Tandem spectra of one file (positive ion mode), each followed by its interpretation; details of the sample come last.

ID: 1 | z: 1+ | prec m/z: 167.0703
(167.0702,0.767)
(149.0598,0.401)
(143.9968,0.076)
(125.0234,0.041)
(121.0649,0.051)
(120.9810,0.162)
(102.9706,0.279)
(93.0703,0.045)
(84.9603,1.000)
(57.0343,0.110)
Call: Likely formula C9H10O3 ([M+H]+, ion C9H11O3+). Much of the strong signal is not assigned to this ion. tR 244 s.

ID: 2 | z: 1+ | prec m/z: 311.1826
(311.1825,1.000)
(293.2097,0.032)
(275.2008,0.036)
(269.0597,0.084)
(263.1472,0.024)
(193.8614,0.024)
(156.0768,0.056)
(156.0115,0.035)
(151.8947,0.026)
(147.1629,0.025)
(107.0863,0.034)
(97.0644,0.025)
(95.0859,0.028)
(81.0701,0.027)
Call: By mass alone: 156.0768 C6H10N3O2+, 107.0863 C8H11+, 95.0859 C7H11+, 81.0701 C6H9+. No confident formula. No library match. tR 269 s.

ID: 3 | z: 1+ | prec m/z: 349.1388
(349.1399,0.273) = precursor
(332.1123,0.714)
(276.1230,0.232) = C15H18NO4+ loss of C2H3NO2
(258.1124,0.321) = C15H16NO3+ loss of C2H5NO3
(230.0815,0.185) = C13H12NO3+
(229.0970,1.000) = C13H13N2O2+
(202.0862,0.385) = C12H12NO2+
(188.0706,0.900) = C11H10NO2+
(168.0804,0.269) = C12H10N+
(156.0807,0.479) = C11H10N+
(146.0601,0.510) = C9H8NO+
(144.0808,0.491) = C10H10N+
(130.0651,0.302) = C9H8N+
(85.0290,0.212) = C4H5O2+
Call: Likely formula C17H20N2O6 ([M+H]+, ion C17H21N2O6+). Estimated probability 0.84. tR 40 s.

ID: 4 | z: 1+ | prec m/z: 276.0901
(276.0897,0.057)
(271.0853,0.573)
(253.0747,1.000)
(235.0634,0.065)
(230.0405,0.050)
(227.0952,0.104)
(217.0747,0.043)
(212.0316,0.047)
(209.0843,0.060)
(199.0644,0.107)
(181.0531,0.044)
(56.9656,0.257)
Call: Reads as metal adduct ion. Estimated probability 0.69. tR 268 s.

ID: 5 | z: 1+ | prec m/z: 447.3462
(429.3347,1.000)
(411.3249,0.546)
(401.3414,0.896) = C27H45O2+ loss of CH2O2
(387.3247,0.732)
(175.1476,0.190) = C13H19+
(161.1326,0.191) = C12H17+
(147.1171,0.217) = C11H15+
(119.0855,0.247) = C9H11+
(105.0701,0.255) = C8H9+
(95.0859,0.256) = C7H11+
(83.0860,0.224) = C6H11+
(81.0702,0.299) = C6H9+
(69.0705,0.242) = C5H9+
(67.0548,0.190) = C5H7+
Call: The ion is C28H47O4+. Estimated probability 0.98. tR 423 s.

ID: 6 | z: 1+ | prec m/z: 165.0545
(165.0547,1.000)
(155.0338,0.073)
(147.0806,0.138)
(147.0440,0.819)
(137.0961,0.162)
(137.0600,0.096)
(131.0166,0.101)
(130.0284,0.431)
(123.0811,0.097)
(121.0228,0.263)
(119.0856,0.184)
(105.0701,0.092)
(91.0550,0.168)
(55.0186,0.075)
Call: The ion is C9H9O3+. tR 184 s.

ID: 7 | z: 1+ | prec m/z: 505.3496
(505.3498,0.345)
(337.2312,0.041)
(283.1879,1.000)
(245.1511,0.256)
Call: Formula candidates: C28H50NaO6+ (score 0.21, explains 69%). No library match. tR 431 s.

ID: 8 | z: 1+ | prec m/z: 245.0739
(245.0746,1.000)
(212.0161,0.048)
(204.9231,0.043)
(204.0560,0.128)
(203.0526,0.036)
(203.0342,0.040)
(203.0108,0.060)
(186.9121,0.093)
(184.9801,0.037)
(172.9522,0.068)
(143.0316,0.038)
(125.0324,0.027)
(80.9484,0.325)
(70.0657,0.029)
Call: No confident formula. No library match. tR 23 s.

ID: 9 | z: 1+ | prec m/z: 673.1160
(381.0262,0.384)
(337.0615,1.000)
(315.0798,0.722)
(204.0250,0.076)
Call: Possibly a dimer of the ion at 337.0615. Formula candidates: C32H26NaO15+ (score 0.52, explains 94%). If right, neutral C32H26O15, [M+Na]+. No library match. tR 28 s.

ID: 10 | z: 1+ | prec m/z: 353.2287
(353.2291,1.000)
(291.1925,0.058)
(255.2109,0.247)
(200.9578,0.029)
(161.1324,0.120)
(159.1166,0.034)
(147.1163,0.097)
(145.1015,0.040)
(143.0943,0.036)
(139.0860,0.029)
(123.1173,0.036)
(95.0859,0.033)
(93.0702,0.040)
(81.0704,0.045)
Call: By mass alone: 161.1324 C12H17+, 145.1015 C11H13+, 123.1173 C9H15+, 95.0859 C7H11+, 93.0702 C7H9+, 81.0704 C6H9+. No confident formula. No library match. tR 267 s.

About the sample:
Sample origin: Homo sapiens
Instrument: Q Exactive
Study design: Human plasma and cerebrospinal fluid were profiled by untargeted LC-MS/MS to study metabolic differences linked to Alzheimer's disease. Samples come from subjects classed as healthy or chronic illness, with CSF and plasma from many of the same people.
This injection: extract: methanol-water (4:1); material: blood plasma; clinical group: healthy; method: C18 reverse phase, positive mode, Q Exactive
Dataset: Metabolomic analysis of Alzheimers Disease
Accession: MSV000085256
